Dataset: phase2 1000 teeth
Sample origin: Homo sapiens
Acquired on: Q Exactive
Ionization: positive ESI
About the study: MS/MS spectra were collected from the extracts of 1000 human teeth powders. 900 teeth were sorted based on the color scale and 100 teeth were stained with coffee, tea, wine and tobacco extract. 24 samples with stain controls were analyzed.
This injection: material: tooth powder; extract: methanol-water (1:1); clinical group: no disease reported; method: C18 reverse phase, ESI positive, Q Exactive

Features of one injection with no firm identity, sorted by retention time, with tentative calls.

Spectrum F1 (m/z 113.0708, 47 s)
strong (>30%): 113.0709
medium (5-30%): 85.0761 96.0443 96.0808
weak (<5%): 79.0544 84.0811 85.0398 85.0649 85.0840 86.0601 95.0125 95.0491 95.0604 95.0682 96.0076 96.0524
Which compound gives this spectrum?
Precursor loses NH3 to 96.0443, H2O to 95.0604, CO to 85.0761, C2H4 to 85.0398. Small ions: 95.0604 C5H7N2+, 86.0601 C4H8NO+, 85.0761 C4H9N2+, 85.0649 C5H9O+, 85.0398 C3H5N2O+.

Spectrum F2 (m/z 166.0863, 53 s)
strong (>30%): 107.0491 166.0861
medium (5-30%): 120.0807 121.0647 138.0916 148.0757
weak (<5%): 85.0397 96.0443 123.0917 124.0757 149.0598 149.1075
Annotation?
C9H12NO2+; most likely C9H11NO2 as [M+H]+. No structure assigned. Estimated probability 0.89.
Annotated peaks: 166.0861 precursor | 148.0757 C9H10NO+ loss of H2O | 138.0916 C8H12NO+ loss of CO | 121.0647 C8H9O+ loss of CH3NO | 120.0807 C8H10N+ loss of CH2O2 | 107.0491 C7H7O+ loss of C2H5NO

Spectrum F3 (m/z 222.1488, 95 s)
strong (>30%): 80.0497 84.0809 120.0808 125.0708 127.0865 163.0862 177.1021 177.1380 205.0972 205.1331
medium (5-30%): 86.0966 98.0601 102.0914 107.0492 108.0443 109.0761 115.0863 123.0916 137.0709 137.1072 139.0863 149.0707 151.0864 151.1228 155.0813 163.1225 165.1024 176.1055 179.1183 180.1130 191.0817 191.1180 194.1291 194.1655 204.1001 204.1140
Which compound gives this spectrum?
Ion formula probably C13H20NO2+. A better scan would help confirm this.

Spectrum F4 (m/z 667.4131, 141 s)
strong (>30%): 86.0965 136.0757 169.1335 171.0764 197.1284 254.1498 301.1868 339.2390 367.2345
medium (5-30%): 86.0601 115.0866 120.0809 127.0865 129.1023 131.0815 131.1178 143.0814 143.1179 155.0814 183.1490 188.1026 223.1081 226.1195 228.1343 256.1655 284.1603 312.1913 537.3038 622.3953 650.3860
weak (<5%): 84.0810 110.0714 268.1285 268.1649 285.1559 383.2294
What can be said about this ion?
Precursor loses NH3 to 650.3860. Small ions: 143.1179 C7H15N2O+, 143.0814 C6H11N2O2+, 131.0815 C5H11N2O2+, 129.1023 C6H13N2O+, 120.0809 C8H10N+, 115.0866 C5H11N2O+, 86.0965 C5H12N+, 86.0601 C4H8NO+. Tentative formulas, best first: C35H59N2O10+, score 0.12; C30H59N4O12+, score 0.11.

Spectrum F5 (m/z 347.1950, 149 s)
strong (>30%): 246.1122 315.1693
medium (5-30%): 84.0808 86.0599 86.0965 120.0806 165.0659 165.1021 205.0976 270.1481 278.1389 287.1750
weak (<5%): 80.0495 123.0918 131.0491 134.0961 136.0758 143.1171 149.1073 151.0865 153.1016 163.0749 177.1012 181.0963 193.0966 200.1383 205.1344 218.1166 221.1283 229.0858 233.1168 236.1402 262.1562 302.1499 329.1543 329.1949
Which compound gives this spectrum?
Precursor loses CH4O to 315.1693, C2H4O2 to 287.1750. Small ions: 120.0806 C8H10N+, 86.0965 C5H12N+, 86.0599 C4H8NO+, 84.0808 C5H10N+. Tentative formulas, best first: C19H27N2O4+, score 0.28.

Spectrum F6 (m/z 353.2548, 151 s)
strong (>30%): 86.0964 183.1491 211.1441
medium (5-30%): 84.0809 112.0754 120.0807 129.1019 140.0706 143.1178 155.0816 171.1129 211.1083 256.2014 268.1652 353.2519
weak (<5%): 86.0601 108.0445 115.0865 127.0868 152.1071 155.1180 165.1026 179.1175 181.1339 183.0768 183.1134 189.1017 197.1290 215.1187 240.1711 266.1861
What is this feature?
Small ions: 140.0706 C7H10NO2+, 120.0807 C8H10N+, 86.0964 C5H12N+, 84.0809 C5H10N+. Tentative formulas, best first: C18H33N4O3+, score 0.29. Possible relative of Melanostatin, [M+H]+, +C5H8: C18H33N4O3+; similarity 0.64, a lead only.

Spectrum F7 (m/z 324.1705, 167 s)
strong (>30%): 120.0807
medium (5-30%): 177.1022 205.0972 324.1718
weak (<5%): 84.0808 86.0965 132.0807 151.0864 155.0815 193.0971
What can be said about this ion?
[M+H]+ of C19H21N3O2; probably NC(Cc1ccccc1)C(=O)NCC(=O)N1CCc2ccccc21 or a near isomer. Likely class: Carboxylic acids and derivatives. Estimated probability 0.71.
Structure candidates for C19H21N3O2 [M+H]+, most likely first: NC(Cc1ccccc1)C(=O)NCC(=O)N1CCc2ccccc21 (71%) | none of these (29%)
Annotated peaks: 324.1718 precursor | 205.0972 C11H13N2O2+ | 177.1022 C10H13N2O+ | 120.0807 C8H10N+

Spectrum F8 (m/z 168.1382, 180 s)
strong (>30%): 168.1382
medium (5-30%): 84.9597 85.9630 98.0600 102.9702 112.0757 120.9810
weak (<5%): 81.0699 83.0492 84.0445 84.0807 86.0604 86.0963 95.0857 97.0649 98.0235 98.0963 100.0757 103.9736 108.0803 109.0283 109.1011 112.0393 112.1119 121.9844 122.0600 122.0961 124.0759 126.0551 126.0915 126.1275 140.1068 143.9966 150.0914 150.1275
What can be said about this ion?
Ion formula C10H18NO+; adduct and structure open. A better scan would help confirm this.
